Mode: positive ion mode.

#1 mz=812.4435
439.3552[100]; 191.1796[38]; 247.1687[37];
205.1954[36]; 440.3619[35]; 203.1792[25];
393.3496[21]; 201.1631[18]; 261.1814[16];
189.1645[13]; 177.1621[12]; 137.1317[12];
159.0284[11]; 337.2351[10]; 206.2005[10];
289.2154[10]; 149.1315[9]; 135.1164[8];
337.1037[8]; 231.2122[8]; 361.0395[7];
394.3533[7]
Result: Tentatively Betavulgaroside IV, CC1(C)CCC2(C(=O)O)CCC3(C)C(=CCC4C5(C)CCC(OC6OC(C(=O)O)C(O)C(OC(OCC(=O)O)C(O)C(=O)O)C6O)C(C)(C)C5CCC43C)C2C1 or a related isomer (C41H62O15, [M+NH4]+). Likely class: Prenol lipids. Observed at 6.1 min.
Peaks:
m/z 135.1164 C10H15+
m/z 137.1317 C10H17+
m/z 149.1315 C11H17+
m/z 159.0284 C6H7O5+
m/z 191.1796 C14H23+
m/z 201.1631 C15H21+
m/z 203.1792 C15H23+
m/z 205.1954 C15H25+
m/z 247.1687 C16H23O2+
m/z 289.2154 C19H29O2+
m/z 361.0395 C13H13O12+
m/z 393.3496 C29H45+
m/z 439.3552 C30H47O2+
Possible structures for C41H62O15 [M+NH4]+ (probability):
Betavulgaroside IV, CC1(C)CCC2(C(=O)O)CCC3(C)C(=CCC4C5(C)CCC(OC6OC(C(=O)O)C(O)C(OC(OCC(=O)O)C(O)C(=O)O)C6O)C(C)(C)C5CCC43C)C2C1 0.43
CC1C(OC2OC(C(=O)O)C(O)C(O)C2OC2OC(C(=O)O)C(O)C(O)C2O)CCC2(C)C1CCC1(C)C2CC=C2C3CC(C)(C(=O)O)CCC3(C)CCC21C 0.07
something else 0.50

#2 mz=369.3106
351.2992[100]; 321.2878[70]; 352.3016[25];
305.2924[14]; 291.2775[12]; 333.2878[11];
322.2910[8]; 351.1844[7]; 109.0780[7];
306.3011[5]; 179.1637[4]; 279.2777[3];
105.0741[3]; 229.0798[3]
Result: Ion formula probably C21H41N2O3+. This scan alone may not settle the call. Observed at 5.9 min.

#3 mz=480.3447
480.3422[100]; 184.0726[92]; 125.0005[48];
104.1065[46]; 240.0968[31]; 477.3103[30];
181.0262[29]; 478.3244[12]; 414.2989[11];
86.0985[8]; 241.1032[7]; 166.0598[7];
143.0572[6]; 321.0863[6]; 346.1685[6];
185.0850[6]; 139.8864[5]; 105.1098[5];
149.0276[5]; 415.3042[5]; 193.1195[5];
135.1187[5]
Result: Ion C24H51NO6P+, likely [M+H]+ of C24H50NO6P; structure open. This scan alone may not settle the call. Observed at 6.9 min.
Peaks:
m/z 104.1065 C5H14NO+
m/z 125.0005 C2H6O4P+
m/z 181.0262 C5H10O5P+
m/z 184.0726 C5H15NO4P+
m/z 414.2989 C19H45NO6P+ (loss of C5H6)
m/z 480.3422 precursor
Possible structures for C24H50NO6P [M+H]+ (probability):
CCCCCCCCCCCCCCC=COCC(CO)OP(=O)([O-])OCC[N+](C)(C)C 0.04
something else 0.96

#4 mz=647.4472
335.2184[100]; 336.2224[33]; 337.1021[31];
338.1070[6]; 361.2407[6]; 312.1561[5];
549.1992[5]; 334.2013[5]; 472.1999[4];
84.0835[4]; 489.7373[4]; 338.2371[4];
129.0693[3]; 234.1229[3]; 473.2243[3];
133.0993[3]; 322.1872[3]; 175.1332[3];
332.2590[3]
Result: Ion formula probably C36H64NaO8+. Likely class: Carboxylic acids and derivatives. Observed at 5.9 min.
Peaks:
m/z 335.2184 C18H32NaO4+

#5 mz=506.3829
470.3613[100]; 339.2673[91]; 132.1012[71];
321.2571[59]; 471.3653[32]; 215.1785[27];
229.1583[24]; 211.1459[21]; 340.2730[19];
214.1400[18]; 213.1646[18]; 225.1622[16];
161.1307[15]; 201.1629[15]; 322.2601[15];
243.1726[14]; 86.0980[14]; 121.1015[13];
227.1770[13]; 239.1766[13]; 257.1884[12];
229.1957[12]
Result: Ion formula probably C30H52NO5+. This ion alone may not settle the call. Observed at 6.2 min.

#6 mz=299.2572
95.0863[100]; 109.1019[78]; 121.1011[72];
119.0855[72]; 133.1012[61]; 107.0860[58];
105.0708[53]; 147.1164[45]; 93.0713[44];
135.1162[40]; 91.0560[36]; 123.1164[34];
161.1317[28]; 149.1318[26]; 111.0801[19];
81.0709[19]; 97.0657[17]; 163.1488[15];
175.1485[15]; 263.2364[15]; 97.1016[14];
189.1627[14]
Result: Tentatively the lipid FA 18:1;O (C18H34O3, [M+H]+). Observed at 6.6 min.
Peaks:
m/z 95.0863 C7H11+
m/z 97.1016 C7H13+
m/z 107.0860 C8H11+
m/z 109.1019 C8H13+
m/z 111.0801 C7H11O+
m/z 119.0855 C9H11+
m/z 121.1011 C9H13+
m/z 123.1164 C9H15+
m/z 133.1012 C10H13+
m/z 135.1162 C10H15+
m/z 147.1164 C11H15+
m/z 149.1318 C11H17+
m/z 161.1317 C12H17+
m/z 163.1488 C12H19+
m/z 263.2364 C18H31O+ (loss of 2 H2O)

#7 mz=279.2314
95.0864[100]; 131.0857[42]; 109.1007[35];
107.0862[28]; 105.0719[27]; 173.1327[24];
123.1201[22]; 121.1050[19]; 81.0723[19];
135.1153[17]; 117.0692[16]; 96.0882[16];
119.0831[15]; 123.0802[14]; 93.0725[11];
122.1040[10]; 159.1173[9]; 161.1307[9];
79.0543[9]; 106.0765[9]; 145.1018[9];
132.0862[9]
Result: Ion formula C18H31O2+; adduct and structure open. This scan alone may not settle the call. Observed at 6.5 min.

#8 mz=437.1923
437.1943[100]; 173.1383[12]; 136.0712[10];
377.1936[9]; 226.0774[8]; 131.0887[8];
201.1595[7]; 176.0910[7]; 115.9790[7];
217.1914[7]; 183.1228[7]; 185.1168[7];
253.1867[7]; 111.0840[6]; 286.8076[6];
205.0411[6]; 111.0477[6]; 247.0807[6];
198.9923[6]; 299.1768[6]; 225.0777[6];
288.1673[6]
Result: Ion formula probably C24H30NaO6+. This scan alone may not settle the call. Observed at 5.8 min.

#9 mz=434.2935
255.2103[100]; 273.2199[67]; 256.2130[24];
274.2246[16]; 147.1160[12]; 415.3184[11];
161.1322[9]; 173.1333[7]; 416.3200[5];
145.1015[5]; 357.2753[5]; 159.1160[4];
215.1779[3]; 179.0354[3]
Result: Ion formula C22H44NO5S+; adduct and structure open. This scan alone may not settle the call. Observed at 7.0 min.
Peaks:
m/z 145.1015 C11H13+
m/z 147.1160 C11H15+
m/z 161.1322 C12H17+
m/z 255.2103 C19H27+
m/z 273.2199 C19H29O+

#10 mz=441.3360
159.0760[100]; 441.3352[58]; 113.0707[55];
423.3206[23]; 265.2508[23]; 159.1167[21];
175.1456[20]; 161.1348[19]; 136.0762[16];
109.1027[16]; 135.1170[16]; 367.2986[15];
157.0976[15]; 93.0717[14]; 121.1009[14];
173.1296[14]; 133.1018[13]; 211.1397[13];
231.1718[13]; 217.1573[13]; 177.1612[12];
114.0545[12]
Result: Ion formula probably C29H45O3+. Much of the strong signal is not assigned to this ion. Observed at 6.9 min.

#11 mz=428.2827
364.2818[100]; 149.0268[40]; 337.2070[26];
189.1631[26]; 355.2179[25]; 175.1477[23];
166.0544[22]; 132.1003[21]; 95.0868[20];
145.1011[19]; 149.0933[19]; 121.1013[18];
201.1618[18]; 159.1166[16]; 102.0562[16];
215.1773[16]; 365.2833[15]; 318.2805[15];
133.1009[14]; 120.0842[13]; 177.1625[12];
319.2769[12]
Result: Ion formula C23H42NO4S+; adduct and structure open. This scan alone may not settle the call. Observed at 6.7 min.

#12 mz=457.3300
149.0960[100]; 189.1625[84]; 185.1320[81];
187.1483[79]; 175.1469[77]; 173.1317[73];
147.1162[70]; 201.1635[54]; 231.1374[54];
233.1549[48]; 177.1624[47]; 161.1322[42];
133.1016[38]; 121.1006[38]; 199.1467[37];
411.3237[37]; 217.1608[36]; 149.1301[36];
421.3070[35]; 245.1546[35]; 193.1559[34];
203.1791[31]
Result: Ion C29H45O4+, likely [M+H]+ of C29H44O4; structure open. Observed at 6.6 min.
Peaks:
m/z 121.1006 C9H13+
m/z 133.1016 C10H13+
m/z 147.1162 C11H15+
m/z 149.0960 C10H13O+
m/z 161.1322 C12H17+
m/z 173.1317 C13H17+
m/z 175.1469 C13H19+
m/z 185.1320 C14H17+
m/z 187.1483 C14H19+
m/z 189.1625 C14H21+
m/z 201.1635 C15H21+
m/z 203.1791 C15H23+
m/z 231.1374 C15H19O2+
m/z 411.3237 C28H43O2+ (loss of CH2O2)
Possible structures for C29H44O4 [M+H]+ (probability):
30-Norhederagenin, C=C1CCC2(C(=O)O)CCC3(C)C(=CCC4C5(C)CCC(O)C(C)(CO)C5CCC43C)C2C1 0.11
CC(C)=CCCC1=C2C(CC3(C)C2CC(O)C2C4(C)CCC(O)C(C)C4CCC23C)OC1=O 0.04
something else 0.85

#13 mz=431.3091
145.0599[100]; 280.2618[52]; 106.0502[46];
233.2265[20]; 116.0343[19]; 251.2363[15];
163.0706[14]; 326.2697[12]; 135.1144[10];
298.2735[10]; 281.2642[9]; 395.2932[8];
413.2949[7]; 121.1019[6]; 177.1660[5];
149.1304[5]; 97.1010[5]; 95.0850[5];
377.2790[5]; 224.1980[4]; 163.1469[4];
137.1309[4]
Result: Tentatively N-3-hydroxy-13-methyl-hexadecanoyl glycyl-serine, CC(C)CCCCCCCCCCCC(O)CC(=O)NCC(=O)NC(CO)C(=O)O or a related isomer (C22H42N2O6, [M+H]+). Observed at 6.5 min.
Peaks:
m/z 95.0850 C7H11+
m/z 97.1010 C7H13+
m/z 106.0502 C3H8NO3+
m/z 116.0343 C4H6NO3+
m/z 121.1019 C9H13+
m/z 145.0599 C5H9N2O3+
m/z 163.0706 C5H11N2O4+
m/z 163.1469 C12H19+
m/z 233.2265 C17H29+
m/z 251.2363 C17H31O+
m/z 280.2618 C18H34NO+
m/z 298.2735 C18H36NO2+
m/z 326.2697 C19H36NO3+
m/z 377.2790 C22H37N2O3+ (loss of 3 H2O)
Possible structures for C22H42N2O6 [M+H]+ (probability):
N-3-hydroxy-13-methyl-hexadecanoyl glycyl-serine, CC(C)CCCCCCCCCCCC(O)CC(=O)NCC(=O)NC(CO)C(=O)O 0.65
CCCCCCCCCCCCCCC(O)CC(=O)NCC(=O)NC(CO)C(=O)O (in silico) 0.04
something else 0.31

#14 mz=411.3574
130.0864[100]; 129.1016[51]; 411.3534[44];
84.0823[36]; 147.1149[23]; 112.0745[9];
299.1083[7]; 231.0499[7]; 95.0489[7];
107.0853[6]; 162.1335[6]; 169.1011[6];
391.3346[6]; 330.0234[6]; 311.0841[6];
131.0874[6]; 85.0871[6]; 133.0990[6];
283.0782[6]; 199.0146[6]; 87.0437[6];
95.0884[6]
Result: Ion C24H47N2O3+, likely [M+H]+ of C24H46N2O3; structure open. This scan alone may not settle the call. Observed at 6.3 min.
Peaks:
m/z 87.0437 C4H7O2+
m/z 95.0489 C6H7O+
m/z 107.0853 C8H11+
m/z 129.1016 C6H13N2O+
m/z 130.0864 C6H12NO2+
m/z 169.1011 C13H13+
m/z 411.3534 precursor

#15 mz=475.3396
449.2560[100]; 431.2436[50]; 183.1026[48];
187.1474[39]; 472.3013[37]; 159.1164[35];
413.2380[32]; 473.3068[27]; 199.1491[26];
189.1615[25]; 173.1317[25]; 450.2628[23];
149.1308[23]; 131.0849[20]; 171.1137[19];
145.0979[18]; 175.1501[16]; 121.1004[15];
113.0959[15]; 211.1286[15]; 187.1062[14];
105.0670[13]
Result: Ion formula C29H47O5+; adduct and structure open. This scan alone may not settle the call. Much of the strong signal is not assigned to this ion. Observed at 5.4 min.

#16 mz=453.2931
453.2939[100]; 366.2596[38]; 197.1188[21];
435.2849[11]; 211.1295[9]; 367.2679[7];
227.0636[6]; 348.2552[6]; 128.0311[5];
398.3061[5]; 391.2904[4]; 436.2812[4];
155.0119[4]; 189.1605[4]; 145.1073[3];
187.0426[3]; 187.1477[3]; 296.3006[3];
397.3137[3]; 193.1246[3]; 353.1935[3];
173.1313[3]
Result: Tentatively N-3-hydroxy-13-methyl-hexadecanoyl glycyl-serine, CC(C)CCCCCCCCCCCC(O)CC(=O)NCC(=O)NC(CO)C(=O)O or a related isomer (C22H42N2O6, [M+Na]+). This ion alone may not settle the call. Observed at 6.5 min.
Peaks:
m/z 128.0311 C3H7NNaO3+
m/z 173.1313 C13H17+
m/z 187.1477 C14H19+
m/z 197.1188 C14H15N+•
m/z 227.0636 C7H12N2NaO5+
m/z 353.1935 C17H30NaO6+
m/z 366.2596 C19H37NNaO4+ (loss of C3H5NO2)
m/z 453.2939 precursor

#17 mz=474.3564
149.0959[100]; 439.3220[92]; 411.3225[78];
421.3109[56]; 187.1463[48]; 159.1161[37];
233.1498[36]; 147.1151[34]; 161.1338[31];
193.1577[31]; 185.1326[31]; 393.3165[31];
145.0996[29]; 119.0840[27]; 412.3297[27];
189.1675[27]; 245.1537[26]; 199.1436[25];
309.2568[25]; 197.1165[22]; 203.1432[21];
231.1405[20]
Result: Ion formula C29H48NO4+; adduct and structure open. This scan alone may not settle the call. Observed at 6.4 min.

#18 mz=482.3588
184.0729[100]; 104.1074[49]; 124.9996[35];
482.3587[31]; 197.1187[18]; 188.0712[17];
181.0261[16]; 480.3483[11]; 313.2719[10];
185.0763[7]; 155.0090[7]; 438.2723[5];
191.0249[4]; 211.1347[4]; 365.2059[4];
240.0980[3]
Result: Probably LPC O-16:0, C24H52NO6P, as [M+H]+. Observed at 6.7 min.
Peaks:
m/z 104.1074 C5H14NO+
m/z 124.9996 C2H6O4P+
m/z 181.0261 C5H10O5P+
m/z 184.0729 C5H15NO4P+
m/z 313.2719 C19H37O3+
m/z 482.3587 precursor

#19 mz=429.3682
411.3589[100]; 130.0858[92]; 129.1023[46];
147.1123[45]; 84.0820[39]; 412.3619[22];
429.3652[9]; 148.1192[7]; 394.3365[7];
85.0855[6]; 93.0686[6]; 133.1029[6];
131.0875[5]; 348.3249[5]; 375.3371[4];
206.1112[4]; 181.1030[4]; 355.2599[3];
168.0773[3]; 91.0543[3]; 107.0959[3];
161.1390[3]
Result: Tentatively 6-amino-2-(12-hydroxyoctadecanoylamino)hexanoic acid, CCCCCCC(O)CCCCCCCCCCC(=O)NC(CCCCN)C(=O)O or a related isomer (C24H48N2O4, [M+H]+). Likely class: Carboxylic acids and derivatives. Observed at 5.5 min.
Peaks:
m/z 129.1023 C6H13N2O+
m/z 130.0858 C6H12NO2+
m/z 147.1123 C6H15N2O2+
m/z 348.3249 C23H42NO+ (loss of CH7NO3)
m/z 375.3371 C24H43N2O+ (loss of 3 H2O)
m/z 411.3589 C24H47N2O3+ (loss of H2O)
m/z 429.3652 precursor
Possible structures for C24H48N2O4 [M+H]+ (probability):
6-amino-2-(12-hydroxyoctadecanoylamino)hexanoic acid, CCCCCCC(O)CCCCCCCCCCC(=O)NC(CCCCN)C(=O)O 0.25
CCCCCCC(O)CCCCCCCCCCC(=O)NCCCCC(N)C(=O)O (in silico) 0.03
something else 0.72

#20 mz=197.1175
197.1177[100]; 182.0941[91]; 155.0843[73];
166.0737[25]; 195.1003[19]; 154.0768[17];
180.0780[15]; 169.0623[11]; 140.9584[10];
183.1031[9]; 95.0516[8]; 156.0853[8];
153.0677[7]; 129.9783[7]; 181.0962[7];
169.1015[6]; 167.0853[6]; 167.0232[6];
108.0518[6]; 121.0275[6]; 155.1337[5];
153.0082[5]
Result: Ion formula C11H17O3+; adduct and structure open. May be an in-source fragment. Observed at 5.7 min.

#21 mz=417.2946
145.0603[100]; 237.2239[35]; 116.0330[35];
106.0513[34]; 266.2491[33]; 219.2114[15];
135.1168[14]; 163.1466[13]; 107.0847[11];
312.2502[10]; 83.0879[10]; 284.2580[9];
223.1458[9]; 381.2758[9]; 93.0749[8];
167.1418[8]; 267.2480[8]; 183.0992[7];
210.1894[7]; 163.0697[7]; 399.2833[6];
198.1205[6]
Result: Ion C21H41N2O6+, likely [M+H]+ of C21H40N2O6; structure open. This scan alone may not settle the call. Observed at 6.2 min.
Peaks:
m/z 107.0847 C8H11+
m/z 116.0330 C4H6NO3+
m/z 135.1168 C10H15+
m/z 145.0603 C5H9N2O3+
m/z 167.1418 C11H19O+
m/z 284.2580 C17H34NO2+
m/z 381.2758 C21H37N2O4+ (loss of 2 H2O)
m/z 399.2833 C21H39N2O5+ (loss of H2O)
Possible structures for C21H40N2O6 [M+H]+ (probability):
CCCCCCCCCCCCCC(O)CC(=O)NCC(=O)NC(CO)C(=O)O (in silico) 0.12
CC(C)CCCCCCCCCCC(O)CC(=O)NCC(=O)NC(CO)C(=O)O (in silico) 0.05
something else 0.83

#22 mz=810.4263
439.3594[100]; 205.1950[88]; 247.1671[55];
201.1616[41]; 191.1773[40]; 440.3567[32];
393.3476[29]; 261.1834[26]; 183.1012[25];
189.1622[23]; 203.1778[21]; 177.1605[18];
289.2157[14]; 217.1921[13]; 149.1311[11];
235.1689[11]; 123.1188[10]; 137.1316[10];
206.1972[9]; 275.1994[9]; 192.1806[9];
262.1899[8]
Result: Ion formula probably C41H64NO15+. This scan alone may not settle the call. Observed at 6.2 min.

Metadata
Source: Mus musculus
Acquired on: impact
Study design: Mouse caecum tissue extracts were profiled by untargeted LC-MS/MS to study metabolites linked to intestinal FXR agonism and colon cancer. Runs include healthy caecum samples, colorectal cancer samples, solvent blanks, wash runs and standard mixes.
Health: healthy
Material: caecum tissue
Method: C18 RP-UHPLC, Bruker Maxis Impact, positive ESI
Extract: methanol-water (1:1)
Data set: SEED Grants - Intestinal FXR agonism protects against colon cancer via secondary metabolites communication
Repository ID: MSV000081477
